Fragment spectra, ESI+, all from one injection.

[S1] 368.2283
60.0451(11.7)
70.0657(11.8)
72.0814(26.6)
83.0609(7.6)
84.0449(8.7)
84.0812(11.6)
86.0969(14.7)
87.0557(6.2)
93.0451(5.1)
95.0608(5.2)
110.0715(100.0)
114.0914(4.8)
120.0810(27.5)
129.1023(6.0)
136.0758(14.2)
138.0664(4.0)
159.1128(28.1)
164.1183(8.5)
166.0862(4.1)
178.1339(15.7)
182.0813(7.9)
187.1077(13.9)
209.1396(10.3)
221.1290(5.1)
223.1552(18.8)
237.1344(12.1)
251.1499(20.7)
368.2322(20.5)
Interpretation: Likely formula C17H29N5O4 ([M+H]+, ion C17H30N5O4+). Elutes at 1.0 min.
Assigned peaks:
368.2322 = precursor
251.1499 = C12H19N4O2+ loss of C5H11NO2
237.1344 = C11H17N4O2+ loss of C6H13NO2
223.1552 = C11H19N4O+ loss of C6H11NO3
221.1290 = C12H17N2O2+ loss of C5H13N3O2
209.1396 = C10H17N4O+ loss of C7H13NO3
187.1077 = C8H15N2O3+ loss of C9H15N3O
182.0813 = C9H12NO3+ loss of C8H18N4O
178.1339 = C10H16N3+ loss of C7H14N2O4
166.0862 = C9H12NO2+
164.1183 = C9H14N3+
159.1128 = C7H15N2O2+
138.0664 = C6H8N3O+
136.0758 = C8H10NO+
129.1023 = C6H13N2O+
120.0810 = C8H10N+
114.0914 = C6H12NO+
110.0715 = C5H8N3+
95.0608 = C5H7N2+
93.0451 = C5H5N2+
87.0557 = C3H7N2O+
86.0969 = C5H12N+
84.0812 = C5H10N+
84.0449 = C4H6NO+
83.0609 = C4H7N2+
72.0814 = C4H10N+
70.0657 = C4H8N+
60.0451 = C2H6NO+
Candidates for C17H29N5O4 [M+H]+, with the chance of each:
CC(C)CC(NC(=O)C(NC(=O)C(N)Cc1cnc[nH]1)C(C)C)C(=O)O 12%
CCC(C)C(NC(=O)C(NC(=O)C(N)Cc1cnc[nH]1)C(C)C)C(=O)O 9%
not listed 79%

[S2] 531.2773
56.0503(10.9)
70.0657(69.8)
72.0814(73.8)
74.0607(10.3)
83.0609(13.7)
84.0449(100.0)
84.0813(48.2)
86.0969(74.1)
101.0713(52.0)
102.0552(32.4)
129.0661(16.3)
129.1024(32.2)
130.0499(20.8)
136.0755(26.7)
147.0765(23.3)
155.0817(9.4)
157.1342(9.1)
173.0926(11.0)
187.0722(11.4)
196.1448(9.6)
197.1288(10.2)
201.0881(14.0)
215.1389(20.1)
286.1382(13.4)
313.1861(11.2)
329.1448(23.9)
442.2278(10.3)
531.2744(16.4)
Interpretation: Tentative composition C22H39N6O9+. This ion alone may not settle the call. Elutes at 1.1 min.
Assigned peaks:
531.2744 = precursor
329.1448 = C13H21N4O6+
313.1861 = C13H29O8+
215.1389 = C10H19N2O3+
197.1288 = C10H17N2O2+
196.1448 = C10H18N3O+
173.0926 = C7H13N2O3+
157.1342 = C8H17N2O+
155.0817 = C7H11N2O2+
147.0765 = C5H11N2O3+
136.0755 = C8H10NO+
130.0499 = C5H8NO3+
129.1024 = C6H13N2O+
129.0661 = C5H9N2O2+
102.0552 = C4H8NO2+
101.0713 = C4H9N2O+
86.0969 = C5H12N+
84.0813 = C5H10N+
84.0449 = C4H6NO+
83.0609 = C4H7N2+
74.0607 = C3H8NO+
72.0814 = C4H10N+
70.0657 = C4H8N+
56.0503 = C3H6N+

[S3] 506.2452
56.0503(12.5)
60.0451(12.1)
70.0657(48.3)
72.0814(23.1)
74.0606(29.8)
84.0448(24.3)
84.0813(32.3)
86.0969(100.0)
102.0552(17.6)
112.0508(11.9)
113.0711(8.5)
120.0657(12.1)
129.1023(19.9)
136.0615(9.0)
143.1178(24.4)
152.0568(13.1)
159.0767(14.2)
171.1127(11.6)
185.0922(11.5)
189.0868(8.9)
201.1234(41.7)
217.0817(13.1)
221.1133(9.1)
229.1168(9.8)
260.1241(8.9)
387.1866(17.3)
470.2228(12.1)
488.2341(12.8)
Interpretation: Tentative composition C20H36N5O10+. Elutes at 1.1 min.
Assigned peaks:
488.2341 = C20H34N5O9+ loss of H2O
260.1241 = C10H18N3O5+
221.1133 = C8H17N2O5+
217.0817 = C8H13N2O5+
201.1234 = C9H17N2O3+
189.0868 = C7H13N2O4+
185.0922 = C8H13N2O3+
171.1127 = C8H15N2O2+
159.0767 = C6H11N2O3+
152.0568 = C5H6N5O+
143.1178 = C7H15N2O+
129.1023 = C6H13N2O+
120.0657 = C4H10NO3+
113.0711 = C5H9N2O+
112.0508 = C4H6N3O+
102.0552 = C4H8NO2+
86.0969 = C5H12N+
84.0813 = C5H10N+
84.0448 = C4H6NO+
74.0606 = C3H8NO+
72.0814 = C4H10N+
70.0657 = C4H8N+
60.0451 = C2H6NO+
56.0503 = C3H6N+

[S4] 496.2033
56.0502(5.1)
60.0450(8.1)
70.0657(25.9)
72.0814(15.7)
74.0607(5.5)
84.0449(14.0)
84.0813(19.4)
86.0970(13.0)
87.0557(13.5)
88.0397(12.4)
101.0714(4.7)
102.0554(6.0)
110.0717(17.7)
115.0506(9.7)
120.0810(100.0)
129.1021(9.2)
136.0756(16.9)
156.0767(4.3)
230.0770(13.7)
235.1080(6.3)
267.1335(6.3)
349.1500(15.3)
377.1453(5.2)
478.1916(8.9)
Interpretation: Tentative formulas, best first: C21H30N5O9+ (96% of fragment height). Fragments with one fitting formula: 120.0810 C8H10N+, 115.0506 C4H7N2O2+, 102.0554 C4H8NO2+, 88.0397 C3H6NO2+, 87.0557 C3H7N2O+, 86.0970 C5H12N+, 84.0813 C5H10N+, 84.0449 C4H6NO+, 74.0607 C3H8NO+, 72.0814 C4H10N+, 70.0657 C4H8N+, 60.0450 C2H6NO+, 56.0502 C3H6N+. Elutes at 1.1 min.

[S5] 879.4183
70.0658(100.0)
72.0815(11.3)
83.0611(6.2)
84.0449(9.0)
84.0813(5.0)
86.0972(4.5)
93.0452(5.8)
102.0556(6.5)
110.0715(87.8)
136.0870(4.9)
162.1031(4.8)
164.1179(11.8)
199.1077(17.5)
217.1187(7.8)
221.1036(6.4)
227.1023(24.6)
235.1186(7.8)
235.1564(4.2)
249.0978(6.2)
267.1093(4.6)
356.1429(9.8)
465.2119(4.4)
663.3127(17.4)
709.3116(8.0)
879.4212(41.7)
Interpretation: Likely formula C38H58N10O14 ([M+H]+, ion C38H59N10O14+). Elutes at 1.2 min.
Assigned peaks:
879.4212 = precursor
235.1564 = C12H19N4O+
227.1023 = C10H15N2O4+
217.1187 = C9H17N2O4+
199.1077 = C9H15N2O3+
164.1179 = C9H14N3+
162.1031 = C9H12N3+
136.0870 = C7H10N3+
110.0715 = C5H8N3+
102.0556 = C4H8NO2+
93.0452 = C5H5N2+
86.0972 = C5H12N+
84.0813 = C5H10N+
84.0449 = C4H6NO+
83.0611 = C4H7N2+
72.0815 = C4H10N+
70.0658 = C4H8N+
Candidates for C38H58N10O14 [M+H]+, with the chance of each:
CC(NC(=O)C(N)C(C)C)C(=O)N1CCCC1C(=O)NC(CCC(=O)O)C(=O)NC(CCC(=O)O)C(=O)NC(Cc1cnc[nH]1)C(=O)N1CCCC1C(=O)NC(C(=O)O)C(C)O 22%
not listed 78%

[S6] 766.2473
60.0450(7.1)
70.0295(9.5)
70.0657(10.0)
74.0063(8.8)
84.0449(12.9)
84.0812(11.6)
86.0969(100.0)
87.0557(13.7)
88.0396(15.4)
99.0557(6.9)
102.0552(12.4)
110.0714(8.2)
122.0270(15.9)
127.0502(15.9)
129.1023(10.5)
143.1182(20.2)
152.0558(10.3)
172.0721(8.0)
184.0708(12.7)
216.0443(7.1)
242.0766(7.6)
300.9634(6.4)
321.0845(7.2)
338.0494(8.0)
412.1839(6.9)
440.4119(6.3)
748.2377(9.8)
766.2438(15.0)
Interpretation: Likely formula C27H43N9O13S2 ([M+H]+, ion C27H44N9O13S2+). Elutes at 1.2 min.
Assigned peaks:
766.2438 = precursor
748.2377 = C27H42N9O12S2+ loss of H2O
172.0721 = C6H10N3O3+
143.1182 = C7H15N2O+
129.1023 = C6H13N2O+
127.0502 = C5H7N2O2+
122.0270 = C3H8NO2S+
110.0714 = C5H8N3+
102.0552 = C4H8NO2+
99.0557 = C4H7N2O+
88.0396 = C3H6NO2+
87.0557 = C3H7N2O+
86.0969 = C5H12N+
84.0812 = C5H10N+
84.0449 = C4H6NO+
74.0063 = C2H4NS+
70.0657 = C4H8N+
70.0295 = C3H4NO+
60.0450 = C2H6NO+

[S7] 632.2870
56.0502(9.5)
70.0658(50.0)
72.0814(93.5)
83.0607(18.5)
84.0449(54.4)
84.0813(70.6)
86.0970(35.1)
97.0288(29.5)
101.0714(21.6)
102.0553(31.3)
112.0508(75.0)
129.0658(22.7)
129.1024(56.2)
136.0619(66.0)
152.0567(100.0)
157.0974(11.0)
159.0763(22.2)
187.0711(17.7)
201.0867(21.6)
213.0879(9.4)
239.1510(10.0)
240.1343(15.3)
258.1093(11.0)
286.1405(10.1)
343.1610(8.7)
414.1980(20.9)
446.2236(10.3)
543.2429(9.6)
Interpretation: Fragments with one fitting formula: 159.0763 C6H11N2O3+, 129.0658 C5H9N2O2+, 112.0508 C4H6N3O+, 102.0553 C4H8NO2+, 101.0714 C4H9N2O+, 97.0288 C5H5O2+, 86.0970 C5H12N+, 84.0813 C5H10N+, 84.0449 C4H6NO+, 83.0607 C4H7N2+, 72.0814 C4H10N+, 70.0658 C4H8N+, 56.0502 C3H6N+. Elutes at 1.2 min.

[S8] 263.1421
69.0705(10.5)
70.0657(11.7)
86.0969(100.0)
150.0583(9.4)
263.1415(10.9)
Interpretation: Likely formula C11H22N2O3S ([M+H]+, ion C11H23N2O3S+). Class: Carboxylic acids and derivatives. Elutes at 1.2 min.
Assigned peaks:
263.1415 = precursor
150.0583 = C5H12NO2S+ loss of C6H11NO
86.0969 = C5H12N+ loss of C6H11NO3S
70.0657 = C4H8N+ loss of C7H15NO3S
69.0705 = C5H9+ loss of C6H14N2O3S
Candidates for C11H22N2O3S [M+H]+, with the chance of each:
Leu-met, CSCCC(NC(=O)C(N)CC(C)C)C(=O)O 17%
H-Ile-Met-OH, CCC(C)C(N)C(=O)NC(CCSC)C(=O)O 7%
not listed 76%

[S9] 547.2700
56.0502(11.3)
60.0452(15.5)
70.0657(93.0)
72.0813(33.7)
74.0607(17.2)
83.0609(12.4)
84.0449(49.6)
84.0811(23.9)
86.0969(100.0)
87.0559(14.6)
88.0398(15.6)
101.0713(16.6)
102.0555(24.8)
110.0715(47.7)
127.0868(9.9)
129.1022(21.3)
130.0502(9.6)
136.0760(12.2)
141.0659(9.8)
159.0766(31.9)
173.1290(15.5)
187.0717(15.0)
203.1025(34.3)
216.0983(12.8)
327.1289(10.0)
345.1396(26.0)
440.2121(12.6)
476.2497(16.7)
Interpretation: Tentative composition C22H39N6O10+. Elutes at 1.3 min.
Assigned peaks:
345.1396 = C13H21N4O7+
327.1289 = C12H23O10+
216.0983 = C8H14N3O4+
203.1025 = C8H15N2O4+
187.0717 = C7H11N2O4+
173.1290 = C8H17N2O2+
159.0766 = C6H11N2O3+
141.0659 = C6H9N2O2+
136.0760 = C8H10NO+
130.0502 = C5H8NO3+
129.1022 = C6H13N2O+
127.0868 = C6H11N2O+
110.0715 = C5H8N3+
102.0555 = C4H8NO2+
101.0713 = C4H9N2O+
88.0398 = C3H6NO2+
87.0559 = C3H7N2O+
86.0969 = C5H12N+
84.0811 = C5H10N+
84.0449 = C4H6NO+
83.0609 = C4H7N2+
74.0607 = C3H8NO+
72.0813 = C4H10N+
70.0657 = C4H8N+
60.0452 = C2H6NO+
56.0502 = C3H6N+

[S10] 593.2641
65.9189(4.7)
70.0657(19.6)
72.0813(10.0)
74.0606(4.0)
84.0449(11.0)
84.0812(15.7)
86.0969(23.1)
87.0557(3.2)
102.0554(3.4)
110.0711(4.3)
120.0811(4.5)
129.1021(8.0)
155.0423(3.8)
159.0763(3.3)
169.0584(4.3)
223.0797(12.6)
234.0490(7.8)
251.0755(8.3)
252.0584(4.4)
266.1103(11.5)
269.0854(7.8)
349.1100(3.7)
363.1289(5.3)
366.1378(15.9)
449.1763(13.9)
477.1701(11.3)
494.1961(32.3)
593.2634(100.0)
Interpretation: Fragments with one fitting formula: 159.0763 C6H11N2O3+, 120.0811 C8H10N+, 110.0711 C5H8N3+, 102.0554 C4H8NO2+, 87.0557 C3H7N2O+, 86.0969 C5H12N+, 84.0812 C5H10N+, 84.0449 C4H6NO+, 74.0606 C3H8NO+, 72.0813 C4H10N+, 70.0657 C4H8N+. Elutes at 1.3 min.

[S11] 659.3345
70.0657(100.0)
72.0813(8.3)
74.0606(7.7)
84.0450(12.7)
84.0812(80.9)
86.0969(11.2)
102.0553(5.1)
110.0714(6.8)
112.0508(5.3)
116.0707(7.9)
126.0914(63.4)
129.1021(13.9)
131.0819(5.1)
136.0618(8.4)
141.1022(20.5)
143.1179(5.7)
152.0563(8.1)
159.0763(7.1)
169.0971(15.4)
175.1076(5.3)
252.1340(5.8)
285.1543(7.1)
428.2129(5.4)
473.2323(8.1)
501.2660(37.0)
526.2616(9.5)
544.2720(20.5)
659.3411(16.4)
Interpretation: Tentative composition C27H47N8O11+. This spectrum alone may not be enough to confirm it. Elutes at 1.3 min.
Assigned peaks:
659.3411 = precursor
544.2720 = C22H38N7O9+ loss of C5H9NO2
526.2616 = C22H36N7O8+ loss of C5H11NO3
285.1543 = C11H25O8+
175.1076 = C7H15N2O3+
169.0971 = C8H13N2O2+
159.0763 = C6H11N2O3+
143.1179 = C7H15N2O+
141.1022 = C7H13N2O+
131.0819 = C5H11N2O2+
129.1021 = C6H13N2O+
126.0914 = C7H12NO+
116.0707 = C5H10NO2+
112.0508 = C4H6N3O+
110.0714 = C5H8N3+
102.0553 = C4H8NO2+
86.0969 = C5H12N+
84.0812 = C5H10N+
84.0450 = C4H6NO+
74.0606 = C3H8NO+
72.0813 = C4H10N+
70.0657 = C4H8N+

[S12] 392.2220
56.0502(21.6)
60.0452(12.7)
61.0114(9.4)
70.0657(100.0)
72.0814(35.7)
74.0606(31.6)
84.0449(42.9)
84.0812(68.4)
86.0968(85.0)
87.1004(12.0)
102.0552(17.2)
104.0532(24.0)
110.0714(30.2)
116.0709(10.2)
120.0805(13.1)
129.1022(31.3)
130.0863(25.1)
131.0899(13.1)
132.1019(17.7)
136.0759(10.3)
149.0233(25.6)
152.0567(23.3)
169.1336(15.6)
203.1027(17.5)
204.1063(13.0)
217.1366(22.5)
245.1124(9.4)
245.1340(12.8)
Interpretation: Fragments with one fitting formula: 120.0805 C8H10N+, 116.0709 C5H10NO2+, 110.0714 C5H8N3+, 102.0552 C4H8NO2+, 86.0968 C5H12N+, 84.0812 C5H10N+, 84.0449 C4H6NO+, 74.0606 C3H8NO+, 72.0814 C4H10N+, 70.0657 C4H8N+, 60.0452 C2H6NO+, 56.0502 C3H6N+. Elutes at 1.3 min.

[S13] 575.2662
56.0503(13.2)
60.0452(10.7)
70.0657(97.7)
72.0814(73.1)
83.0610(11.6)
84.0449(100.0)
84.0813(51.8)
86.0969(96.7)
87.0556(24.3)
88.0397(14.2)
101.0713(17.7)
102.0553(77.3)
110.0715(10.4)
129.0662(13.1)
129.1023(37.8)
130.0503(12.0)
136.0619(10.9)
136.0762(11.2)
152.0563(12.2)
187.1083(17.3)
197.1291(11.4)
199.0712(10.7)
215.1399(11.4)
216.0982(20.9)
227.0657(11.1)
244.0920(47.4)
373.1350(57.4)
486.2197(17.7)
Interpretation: Tentative formulas, best first: C22H43N2O15+ (96% of fragment height). Fragments with one fitting formula: 136.0762 C8H10NO+, 130.0503 C5H8NO3+, 129.0662 C5H9N2O2+, 110.0715 C5H8N3+, 102.0553 C4H8NO2+, 101.0713 C4H9N2O+, 88.0397 C3H6NO2+, 87.0556 C3H7N2O+, 86.0969 C5H12N+, 84.0813 C5H10N+, 84.0449 C4H6NO+, 83.0610 C4H7N2+, 72.0814 C4H10N+, 70.0657 C4H8N+, 60.0452 C2H6NO+, 56.0503 C3H6N+. Elutes at 1.3 min.

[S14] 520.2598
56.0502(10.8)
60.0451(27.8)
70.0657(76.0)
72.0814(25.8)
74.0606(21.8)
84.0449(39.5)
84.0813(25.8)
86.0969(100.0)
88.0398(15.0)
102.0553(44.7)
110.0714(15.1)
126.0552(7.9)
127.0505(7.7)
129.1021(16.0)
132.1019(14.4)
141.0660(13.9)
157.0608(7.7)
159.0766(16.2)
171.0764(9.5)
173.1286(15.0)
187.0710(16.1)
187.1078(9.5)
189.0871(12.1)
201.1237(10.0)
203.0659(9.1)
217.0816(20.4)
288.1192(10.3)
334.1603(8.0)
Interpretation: Tentative formulas, best first: C21H38N5O10+ (100% of fragment height). Fragments with one fitting formula: 171.0764 C7H11N2O3+, 159.0766 C6H11N2O3+, 157.0608 C6H9N2O3+, 141.0660 C6H9N2O2+, 127.0505 C5H7N2O2+, 110.0714 C5H8N3+, 102.0553 C4H8NO2+, 88.0398 C3H6NO2+, 86.0969 C5H12N+, 84.0813 C5H10N+, 84.0449 C4H6NO+, 74.0606 C3H8NO+, 72.0814 C4H10N+, 70.0657 C4H8N+, 60.0451 C2H6NO+, 56.0502 C3H6N+. Elutes at 1.3 min.

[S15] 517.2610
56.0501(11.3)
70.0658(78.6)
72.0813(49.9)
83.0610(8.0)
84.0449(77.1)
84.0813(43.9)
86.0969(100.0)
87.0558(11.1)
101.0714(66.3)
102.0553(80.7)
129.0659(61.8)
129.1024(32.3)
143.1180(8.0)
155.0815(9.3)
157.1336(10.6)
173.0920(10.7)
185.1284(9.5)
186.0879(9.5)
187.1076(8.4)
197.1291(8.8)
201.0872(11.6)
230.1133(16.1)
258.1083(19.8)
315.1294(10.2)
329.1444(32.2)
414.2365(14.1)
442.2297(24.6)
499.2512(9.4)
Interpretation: Tentative composition C21H37N6O9+. This ion alone may not settle the call. Elutes at 1.4 min.
Assigned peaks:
499.2512 = C21H35N6O8+ loss of H2O
442.2297 = C19H32N5O7+ loss of C2H5NO2
414.2365 = C18H32N5O6+ loss of C3H5NO3
315.1294 = C12H19N4O6+
258.1083 = C10H16N3O5+
230.1133 = C9H16N3O4+
201.0872 = C8H13N2O4+
197.1291 = C10H17N2O2+
187.1076 = C8H15N2O3+
186.0879 = C7H12N3O3+
185.1284 = C9H17N2O2+
173.0920 = C7H13N2O3+
157.1336 = C8H17N2O+
155.0815 = C7H11N2O2+
143.1180 = C7H15N2O+
129.1024 = C6H13N2O+
129.0659 = C5H9N2O2+
102.0553 = C4H8NO2+
101.0714 = C4H9N2O+
87.0558 = C3H7N2O+
86.0969 = C5H12N+
84.0813 = C5H10N+
84.0449 = C4H6NO+
83.0610 = C4H7N2+
72.0813 = C4H10N+
70.0658 = C4H8N+
56.0501 = C3H6N+

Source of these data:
Organism or sample type: Golden Syrian hamster
Acquired on: Q Exactive Plus
Study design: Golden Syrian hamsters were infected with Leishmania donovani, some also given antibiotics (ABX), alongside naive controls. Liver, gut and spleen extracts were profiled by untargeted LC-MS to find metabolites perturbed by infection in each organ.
Material: gut
Health: uninfected
Treatment: antibiotics
Method: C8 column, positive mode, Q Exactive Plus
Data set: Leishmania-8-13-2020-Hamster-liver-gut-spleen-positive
